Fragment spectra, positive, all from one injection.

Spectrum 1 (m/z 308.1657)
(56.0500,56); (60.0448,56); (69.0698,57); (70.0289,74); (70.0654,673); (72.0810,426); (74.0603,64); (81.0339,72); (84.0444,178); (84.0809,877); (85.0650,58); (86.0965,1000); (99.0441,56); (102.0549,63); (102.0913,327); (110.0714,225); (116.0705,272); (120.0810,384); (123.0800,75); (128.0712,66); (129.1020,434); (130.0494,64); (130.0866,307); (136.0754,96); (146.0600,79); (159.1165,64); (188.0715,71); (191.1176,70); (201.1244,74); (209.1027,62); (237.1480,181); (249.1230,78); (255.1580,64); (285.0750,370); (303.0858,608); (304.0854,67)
Low-mass fragments fit 159.1165 C12H15+, 130.0866 C6H12NO2+, 128.0712 C6H10NO2+, 120.0810 C8H10N+, 116.0705 C5H10NO2+, 102.0549 C4H8NO2+, 86.0965 C5H12N+, 85.0650 C5H9O+, 84.0809 C5H10N+, 84.0444 C4H6NO+, 81.0339 C5H5O+, 74.0603 C3H8NO+, 72.0810 C4H10N+, 70.0654 C4H8N+, 70.0289 C3H4NO+, 69.0698 C5H9+, 60.0448 C2H6NO+, 56.0500 C3H6N+. Candidate ion formulas, none certain: C20H22NO2+ (67% of fragment height). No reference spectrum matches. It comes off at 1.3 min.

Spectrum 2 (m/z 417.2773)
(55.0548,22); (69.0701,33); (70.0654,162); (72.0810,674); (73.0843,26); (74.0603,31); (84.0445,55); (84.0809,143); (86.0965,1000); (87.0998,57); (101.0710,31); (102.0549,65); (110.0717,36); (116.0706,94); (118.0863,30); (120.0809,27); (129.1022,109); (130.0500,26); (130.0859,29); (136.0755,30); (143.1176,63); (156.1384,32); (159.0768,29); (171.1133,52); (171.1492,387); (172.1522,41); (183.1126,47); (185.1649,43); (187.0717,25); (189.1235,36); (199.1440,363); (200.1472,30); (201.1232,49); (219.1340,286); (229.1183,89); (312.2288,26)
Low-mass fragments fit 116.0706 C5H10NO2+, 102.0549 C4H8NO2+, 86.0965 C5H12N+, 84.0809 C5H10N+, 84.0445 C4H6NO+, 72.0810 C4H10N+, 70.0654 C4H8N+. Candidate ion formulas, none certain: C21H41N2O4S+ (94% of fragment height). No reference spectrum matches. It comes off at 1.6 min.

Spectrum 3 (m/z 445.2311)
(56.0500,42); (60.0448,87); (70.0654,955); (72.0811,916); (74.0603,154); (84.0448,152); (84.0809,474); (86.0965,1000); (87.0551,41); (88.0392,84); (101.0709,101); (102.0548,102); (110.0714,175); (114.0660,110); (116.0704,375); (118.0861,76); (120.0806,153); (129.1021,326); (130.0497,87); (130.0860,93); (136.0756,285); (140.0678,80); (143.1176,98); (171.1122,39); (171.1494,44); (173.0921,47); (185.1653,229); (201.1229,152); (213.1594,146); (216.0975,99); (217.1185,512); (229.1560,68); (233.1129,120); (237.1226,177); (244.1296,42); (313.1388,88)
Ion C19H33N4O8+, likely [M+H]+ of C19H32N4O8; structure open. Class: Polypeptides. A better scan would help confirm this. (p = 0.90). It comes off at 1.6 min.
Assigned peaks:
  313.1388 C14H21N2O6+
  244.1296 C10H18N3O4+
  237.1226 C12H17N2O3+
  233.1129 C9H17N2O5+
  229.1560 C11H21N2O3+
  217.1185 C9H17N2O4+
  216.0975 C8H14N3O4+
  213.1594 C11H21N2O2+
  201.1229 C9H17N2O3+
  185.1653 C10H21N2O+
  173.0921 C7H13N2O3+
  171.1494 C9H19N2O+
  143.1176 C7H15N2O+
  136.0756 C8H10NO+
  130.0860 C6H12NO2+
  130.0497 C5H8NO3+
  129.1021 C6H13N2O+
  120.0806 C8H10N+
  118.0861 C5H12NO2+
  116.0704 C5H10NO2+
  114.0660 C4H8N3O+
  110.0714 C5H8N3+
  102.0548 C4H8NO2+
  101.0709 C4H9N2O+
  88.0392 C3H6NO2+
  87.0551 C3H7N2O+
  86.0965 C5H12N+
  84.0809 C5H10N+
  84.0448 C4H6NO+
  74.0603 C3H8NO+
  72.0811 C4H10N+
  70.0654 C4H8N+
  60.0448 C2H6NO+
  56.0500 C3H6N+

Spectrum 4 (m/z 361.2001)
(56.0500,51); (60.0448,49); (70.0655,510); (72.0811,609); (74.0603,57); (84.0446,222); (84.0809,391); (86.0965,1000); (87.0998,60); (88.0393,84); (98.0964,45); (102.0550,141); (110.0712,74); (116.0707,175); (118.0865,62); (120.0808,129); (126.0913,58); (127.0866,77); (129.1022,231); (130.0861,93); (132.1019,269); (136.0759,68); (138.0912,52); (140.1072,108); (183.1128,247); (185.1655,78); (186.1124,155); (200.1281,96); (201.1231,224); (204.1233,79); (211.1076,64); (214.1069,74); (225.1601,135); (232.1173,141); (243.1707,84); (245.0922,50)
Low-mass fragments fit 120.0808 C8H10N+, 118.0865 C5H12NO2+, 116.0707 C5H10NO2+, 102.0550 C4H8NO2+, 88.0393 C3H6NO2+, 86.0965 C5H12N+, 84.0809 C5H10N+, 84.0446 C4H6NO+, 74.0603 C3H8NO+, 72.0811 C4H10N+, 70.0655 C4H8N+, 56.0500 C3H6N+. No formula scored well. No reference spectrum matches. It comes off at 1.8 min.

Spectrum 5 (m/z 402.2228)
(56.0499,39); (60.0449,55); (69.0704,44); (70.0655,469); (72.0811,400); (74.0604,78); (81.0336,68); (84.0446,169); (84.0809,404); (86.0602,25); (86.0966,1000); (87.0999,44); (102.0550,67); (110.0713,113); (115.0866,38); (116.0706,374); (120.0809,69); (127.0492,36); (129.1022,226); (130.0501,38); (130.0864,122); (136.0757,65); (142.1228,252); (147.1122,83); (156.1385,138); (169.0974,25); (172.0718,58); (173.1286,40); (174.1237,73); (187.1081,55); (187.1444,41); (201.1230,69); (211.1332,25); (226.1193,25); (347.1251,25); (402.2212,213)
Low-mass fragments fit 147.1122 C6H15N2O2+, 120.0809 C8H10N+, 116.0706 C5H10NO2+, 102.0550 C4H8NO2+, 86.0966 C5H12N+, 84.0809 C5H10N+, 84.0446 C4H6NO+, 74.0604 C3H8NO+, 72.0811 C4H10N+, 70.0655 C4H8N+, 60.0449 C2H6NO+. Candidate ion formulas, none certain: C18H32N3O7+ (100% of fragment height). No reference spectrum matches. It comes off at 1.8 min.

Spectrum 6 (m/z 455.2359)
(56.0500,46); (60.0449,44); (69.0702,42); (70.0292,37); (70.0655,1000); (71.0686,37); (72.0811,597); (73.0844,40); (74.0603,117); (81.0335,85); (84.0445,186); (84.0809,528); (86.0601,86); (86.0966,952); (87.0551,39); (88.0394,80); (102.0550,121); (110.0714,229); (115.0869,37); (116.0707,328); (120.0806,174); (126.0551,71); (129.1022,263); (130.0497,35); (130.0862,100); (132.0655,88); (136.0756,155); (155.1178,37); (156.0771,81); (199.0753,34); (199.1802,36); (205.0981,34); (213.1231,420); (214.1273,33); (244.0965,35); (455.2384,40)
Low-mass fragments fit 132.0655 C5H10NO3+, 120.0806 C8H10N+, 116.0707 C5H10NO2+, 102.0550 C4H8NO2+, 88.0394 C3H6NO2+, 86.0966 C5H12N+, 86.0601 C4H8NO+, 84.0809 C5H10N+, 84.0445 C4H6NO+, 74.0603 C3H8NO+, 72.0811 C4H10N+, 70.0655 C4H8N+. Candidate ion formulas, none certain: C26H35N2O3S+ (95% of fragment height). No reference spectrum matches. It comes off at 1.8 min.

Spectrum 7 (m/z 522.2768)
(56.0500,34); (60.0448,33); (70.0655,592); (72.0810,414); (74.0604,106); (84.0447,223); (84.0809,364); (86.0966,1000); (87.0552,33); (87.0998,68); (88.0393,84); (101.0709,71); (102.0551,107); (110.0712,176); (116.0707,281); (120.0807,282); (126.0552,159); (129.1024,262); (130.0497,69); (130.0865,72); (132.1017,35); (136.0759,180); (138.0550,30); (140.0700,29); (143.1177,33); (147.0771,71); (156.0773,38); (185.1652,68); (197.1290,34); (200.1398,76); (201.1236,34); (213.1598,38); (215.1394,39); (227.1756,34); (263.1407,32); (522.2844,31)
Low-mass fragments fit 130.0497 C5H8NO3+, 120.0807 C8H10N+, 116.0707 C5H10NO2+, 102.0551 C4H8NO2+, 101.0709 C4H9N2O+, 88.0393 C3H6NO2+, 86.0966 C5H12N+, 84.0809 C5H10N+, 84.0447 C4H6NO+, 74.0604 C3H8NO+, 72.0810 C4H10N+, 70.0655 C4H8N+. No formula scored well. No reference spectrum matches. It comes off at 2.1 min.

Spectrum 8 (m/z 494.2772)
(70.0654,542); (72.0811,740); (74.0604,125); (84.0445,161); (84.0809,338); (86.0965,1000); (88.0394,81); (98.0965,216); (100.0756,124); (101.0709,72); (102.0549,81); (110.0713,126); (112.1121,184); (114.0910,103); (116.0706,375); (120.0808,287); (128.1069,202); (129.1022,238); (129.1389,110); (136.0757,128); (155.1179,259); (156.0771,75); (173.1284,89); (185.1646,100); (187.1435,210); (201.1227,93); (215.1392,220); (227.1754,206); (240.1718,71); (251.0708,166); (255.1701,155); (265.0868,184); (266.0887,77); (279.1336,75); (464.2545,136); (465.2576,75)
Low-mass fragments fit 129.1389 C7H17N2+, 120.0808 C8H10N+, 116.0706 C5H10NO2+, 112.1121 C7H14N+, 102.0549 C4H8NO2+, 101.0709 C4H9N2O+, 98.0965 C6H12N+, 88.0394 C3H6NO2+, 86.0965 C5H12N+, 84.0809 C5H10N+, 84.0445 C4H6NO+, 74.0604 C3H8NO+, 72.0811 C4H10N+, 70.0654 C4H8N+. No formula scored well. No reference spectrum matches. It comes off at 2.1 min.

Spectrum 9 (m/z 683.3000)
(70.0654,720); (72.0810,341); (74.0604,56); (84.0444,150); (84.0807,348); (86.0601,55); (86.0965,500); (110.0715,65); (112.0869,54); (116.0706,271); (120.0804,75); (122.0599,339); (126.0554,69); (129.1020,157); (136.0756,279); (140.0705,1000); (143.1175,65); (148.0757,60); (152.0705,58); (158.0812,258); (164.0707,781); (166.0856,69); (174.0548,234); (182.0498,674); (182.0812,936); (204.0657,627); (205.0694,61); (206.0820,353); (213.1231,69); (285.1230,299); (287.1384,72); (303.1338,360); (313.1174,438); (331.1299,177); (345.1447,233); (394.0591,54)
Low-mass fragments fit 126.0554 C6H8NO2+, 120.0804 C8H10N+, 116.0706 C5H10NO2+, 86.0965 C5H12N+, 86.0601 C4H8NO+, 84.0807 C5H10N+, 84.0444 C4H6NO+, 74.0604 C3H8NO+, 72.0810 C4H10N+, 70.0654 C4H8N+. No formula scored well. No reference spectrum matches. It comes off at 2.2 min.

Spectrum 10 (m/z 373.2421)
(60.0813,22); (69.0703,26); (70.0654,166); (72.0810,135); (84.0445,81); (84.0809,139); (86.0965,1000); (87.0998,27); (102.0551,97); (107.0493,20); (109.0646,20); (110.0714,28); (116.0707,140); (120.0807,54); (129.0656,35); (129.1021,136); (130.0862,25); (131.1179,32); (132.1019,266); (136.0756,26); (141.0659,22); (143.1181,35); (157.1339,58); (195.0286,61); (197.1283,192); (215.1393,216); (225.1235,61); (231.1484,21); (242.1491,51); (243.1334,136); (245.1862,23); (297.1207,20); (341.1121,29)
Tentative composition C17H33N4O5+. This ion alone may not settle the call. (p = 0.50). It comes off at 2.2 min.
Assigned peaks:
  243.1334 C11H19N2O4+
  242.1491 C11H20N3O3+
  225.1235 C11H17N2O3+
  215.1393 C10H19N2O3+
  197.1283 C10H17N2O2+
  195.0286 C9H7O5+
  157.1339 C8H17N2O+
  132.1019 C6H14NO2+
  129.1021 C6H13N2O+
  120.0807 C8H10N+
  116.0707 C5H10NO2+
  102.0551 C4H8NO2+
  86.0965 C5H12N+
  84.0809 C5H10N+
  84.0445 C4H6NO+
  72.0810 C4H10N+
  70.0654 C4H8N+

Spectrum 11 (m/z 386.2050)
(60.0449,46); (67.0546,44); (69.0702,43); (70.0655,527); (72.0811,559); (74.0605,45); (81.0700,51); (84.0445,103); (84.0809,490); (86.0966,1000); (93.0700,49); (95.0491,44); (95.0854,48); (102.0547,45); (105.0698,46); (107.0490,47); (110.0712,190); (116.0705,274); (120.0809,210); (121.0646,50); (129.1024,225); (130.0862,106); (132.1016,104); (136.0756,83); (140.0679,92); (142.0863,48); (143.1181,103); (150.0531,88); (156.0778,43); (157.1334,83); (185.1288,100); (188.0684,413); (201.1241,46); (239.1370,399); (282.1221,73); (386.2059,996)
Ion C19H29N3NaO4+, likely [M+Na]+ of C19H29N3O4; structure open. (p = 0.89). It comes off at 2.3 min.
Assigned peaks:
  386.2059 C19H29N3NaO4+ precursor
  239.1370 C10H20N2NaO3+
  188.0684 C9H11NNaO2+
  157.1334 C8H17N2O+
  156.0778 C9H11NNa+
  150.0531 C6H9NNaO2+
  143.1181 C7H15N2O+
  142.0863 C7H12NO2+
  140.0679 C5H11NNaO2+
  136.0756 C8H10NO+
  132.1016 C6H14NO2+
  130.0862 C6H12NO2+
  129.1024 C6H13N2O+
  121.0646 C8H9O+
  120.0809 C8H10N+
  116.0705 C5H10NO2+
  110.0712 C5H8N3+
  107.0490 C7H7O+
  105.0698 C8H9+
  102.0547 C4H8NO2+
  95.0854 C7H11+
  95.0491 C6H7O+
  93.0700 C7H9+
  86.0966 C5H12N+
  84.0809 C5H10N+
  84.0445 C4H6NO+
  81.0700 C6H9+
  74.0605 C3H8NO+
  72.0811 C4H10N+
  70.0655 C4H8N+
  69.0702 C5H9+
  67.0546 C5H7+
  60.0449 C2H6NO+
Ranked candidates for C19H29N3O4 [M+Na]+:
  Val-Val-Phe, CC(C)C(N)C(=O)NC(C(=O)NC(Cc1ccccc1)C(=O)O)C(C)C (48%)
  not listed (52%)

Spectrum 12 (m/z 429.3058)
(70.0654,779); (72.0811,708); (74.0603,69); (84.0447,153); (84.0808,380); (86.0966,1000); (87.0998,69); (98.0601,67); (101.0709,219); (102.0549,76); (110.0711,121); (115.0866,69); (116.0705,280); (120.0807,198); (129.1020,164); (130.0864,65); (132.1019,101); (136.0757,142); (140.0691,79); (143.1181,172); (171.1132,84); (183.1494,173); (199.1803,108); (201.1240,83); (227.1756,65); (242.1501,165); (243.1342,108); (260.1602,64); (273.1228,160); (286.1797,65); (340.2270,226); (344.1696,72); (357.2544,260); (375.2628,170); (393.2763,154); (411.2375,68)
Tentative composition C21H41N4O5+. A better scan would help confirm this. (p = 0.66). It comes off at 2.4 min.
Assigned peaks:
  286.1797 C18H24NO2+
  260.1602 C11H22N3O4+
  243.1342 C11H19N2O4+
  242.1501 C11H20N3O3+
  227.1756 C12H23N2O2+
  201.1240 C9H17N2O3+
  199.1803 C11H23N2O+
  183.1494 C10H19N2O+
  171.1132 C8H15N2O2+
  143.1181 C7H15N2O+
  136.0757 C8H10NO+
  132.1019 C6H14NO2+
  130.0864 C6H12NO2+
  129.1020 C6H13N2O+
  120.0807 C8H10N+
  116.0705 C5H10NO2+
  115.0866 C5H11N2O+
  110.0711 C5H8N3+
  102.0549 C4H8NO2+
  101.0709 C4H9N2O+
  98.0601 C5H8NO+
  86.0966 C5H12N+
  84.0808 C5H10N+
  84.0447 C4H6NO+
  74.0603 C3H8NO+
  72.0811 C4H10N+
  70.0654 C4H8N+

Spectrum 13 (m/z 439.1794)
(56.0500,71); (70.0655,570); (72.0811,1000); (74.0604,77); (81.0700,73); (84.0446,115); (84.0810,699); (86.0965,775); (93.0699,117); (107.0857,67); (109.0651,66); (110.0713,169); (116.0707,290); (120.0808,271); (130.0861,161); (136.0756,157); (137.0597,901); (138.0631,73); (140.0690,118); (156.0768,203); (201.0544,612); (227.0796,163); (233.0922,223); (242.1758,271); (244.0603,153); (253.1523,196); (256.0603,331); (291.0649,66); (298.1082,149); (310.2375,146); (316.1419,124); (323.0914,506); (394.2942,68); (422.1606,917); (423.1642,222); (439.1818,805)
Low-mass fragments fit 120.0808 C8H10N+, 116.0707 C5H10NO2+, 109.0651 C7H9O+, 107.0857 C8H11+, 93.0699 C7H9+, 86.0965 C5H12N+, 84.0810 C5H10N+, 84.0446 C4H6NO+, 81.0700 C6H9+, 74.0604 C3H8NO+, 72.0811 C4H10N+, 70.0655 C4H8N+, 56.0500 C3H6N+. No formula scored well. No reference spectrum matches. It comes off at 2.6 min.

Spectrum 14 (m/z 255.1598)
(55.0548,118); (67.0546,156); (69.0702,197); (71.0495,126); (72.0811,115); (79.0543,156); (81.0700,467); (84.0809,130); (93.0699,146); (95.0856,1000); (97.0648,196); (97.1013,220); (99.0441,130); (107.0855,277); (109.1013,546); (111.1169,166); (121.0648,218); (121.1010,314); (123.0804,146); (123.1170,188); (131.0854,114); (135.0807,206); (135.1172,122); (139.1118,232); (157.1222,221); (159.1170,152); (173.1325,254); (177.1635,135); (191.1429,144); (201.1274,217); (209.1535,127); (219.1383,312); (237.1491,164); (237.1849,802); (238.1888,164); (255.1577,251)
Precursor loses 2 H2O to 219.1383, 3 H2O to 201.1274, C5H8O4 to 123.1170, C6H10O4 to 109.1013. Low-mass fragments fit 135.1172 C10H15+, 135.0807 C9H11O+, 123.1170 C9H15+, 111.1169 C8H15+, 109.1013 C8H13+, 107.0855 C8H11+, 97.1013 C7H13+, 95.0856 C7H11+, 93.0699 C7H9+, 84.0809 C5H10N+, 81.0700 C6H9+, 79.0543 C6H7+, 72.0811 C4H10N+, 71.0495 C4H7O+, 69.0702 C5H9+, 67.0546 C5H7+, 55.0548 C4H7+. No formula scored well. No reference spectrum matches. It comes off at 2.6 min.

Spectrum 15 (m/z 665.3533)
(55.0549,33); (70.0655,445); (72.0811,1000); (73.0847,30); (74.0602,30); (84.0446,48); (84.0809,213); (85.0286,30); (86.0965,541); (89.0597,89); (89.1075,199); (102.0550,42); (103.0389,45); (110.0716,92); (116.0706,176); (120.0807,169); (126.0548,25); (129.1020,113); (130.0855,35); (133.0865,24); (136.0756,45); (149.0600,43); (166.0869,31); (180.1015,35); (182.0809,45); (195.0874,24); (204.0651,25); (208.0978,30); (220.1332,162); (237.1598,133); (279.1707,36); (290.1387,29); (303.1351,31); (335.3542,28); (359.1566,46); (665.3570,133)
Tentative composition C31H49N6O10+. The call may need more than this one scan. (p = 0.58). It comes off at 2.6 min.
Assigned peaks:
  665.3570 C31H49N6O10+ precursor
  359.1566 C14H23N4O7+
  237.1598 C13H21N2O2+
  220.1332 C13H18NO2+
  182.0809 C9H12NO3+
  149.0600 C9H9O2+
  136.0756 C8H10NO+
  129.1020 C6H13N2O+
  120.0807 C8H10N+
  116.0706 C5H10NO2+
  110.0716 C5H8N3+
  103.0389 C4H7O3+
  102.0550 C4H8NO2+
  89.1075 C4H13N2+
  89.0597 C4H9O2+
  86.0965 C5H12N+
  84.0809 C5H10N+
  84.0446 C4H6NO+
  72.0811 C4H10N+
  70.0655 C4H8N+
Ranked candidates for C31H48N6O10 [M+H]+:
  CCC(C)C(NC(=O)C(N)CCC(=O)O)C(=O)NC(CCC(=O)O)C(=O)NC(CCCCN)C(=O)NC(Cc1ccccc1)C(=O)O (in silico) (11%)
  not listed (89%)

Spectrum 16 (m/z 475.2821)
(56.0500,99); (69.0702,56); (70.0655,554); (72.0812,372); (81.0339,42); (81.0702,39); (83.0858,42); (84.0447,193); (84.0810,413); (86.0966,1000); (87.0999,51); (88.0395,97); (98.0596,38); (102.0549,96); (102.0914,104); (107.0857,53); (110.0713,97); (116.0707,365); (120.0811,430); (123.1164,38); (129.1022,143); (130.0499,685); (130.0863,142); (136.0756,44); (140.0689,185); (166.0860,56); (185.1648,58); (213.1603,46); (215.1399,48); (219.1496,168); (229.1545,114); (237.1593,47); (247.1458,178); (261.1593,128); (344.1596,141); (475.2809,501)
Low-mass fragments fit 130.0499 C5H8NO3+, 120.0811 C8H10N+, 116.0707 C5H10NO2+, 107.0857 C8H11+, 102.0549 C4H8NO2+, 88.0395 C3H6NO2+, 86.0966 C5H12N+, 84.0810 C5H10N+, 84.0447 C4H6NO+, 72.0812 C4H10N+, 70.0655 C4H8N+, 69.0702 C5H9+, 56.0500 C3H6N+. No formula scored well. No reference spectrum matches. It comes off at 2.6 min.

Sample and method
Organism or sample type: Mus musculus
Mass spectrometer: Q Exactive
Study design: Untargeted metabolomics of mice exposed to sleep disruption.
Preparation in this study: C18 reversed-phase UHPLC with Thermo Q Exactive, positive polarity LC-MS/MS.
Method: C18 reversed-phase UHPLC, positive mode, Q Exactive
Strain: C57BL/6N
Treatment: sleep disruption (group not specified)
Project: ONR MouseStudy
